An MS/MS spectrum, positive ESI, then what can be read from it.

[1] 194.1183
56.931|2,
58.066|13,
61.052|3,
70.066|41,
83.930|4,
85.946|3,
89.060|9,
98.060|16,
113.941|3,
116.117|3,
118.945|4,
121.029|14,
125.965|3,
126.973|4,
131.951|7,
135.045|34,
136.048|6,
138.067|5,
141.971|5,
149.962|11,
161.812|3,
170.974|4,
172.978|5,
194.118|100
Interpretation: Best ion formula, uncertain: C11H16NO2+. Estimated probability 0.52. Retention 51 s.
Assigned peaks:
- 58.066 = C3H8N+
- 70.066 = C4H8N+
- 98.060 = C5H8NO+ (loss of C6H8O)
- 121.029 = C7H5O2+ (loss of C4H11N)
- 135.045 = C8H7O2+ (loss of C3H9N)
- 194.118 = precursor
Possible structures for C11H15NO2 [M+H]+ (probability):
- 0.15 3,4-Methylenedioxy-N-methylamphetamine (MDMA), CNC(C)Cc1ccc2c(c1)OCO2
- 0.85 not listed

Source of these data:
Source: Homo sapiens
Instrument: Q Exactive
Material: serum
Study: U19 T1000 Serum Untargeted Metabolomics
Accession: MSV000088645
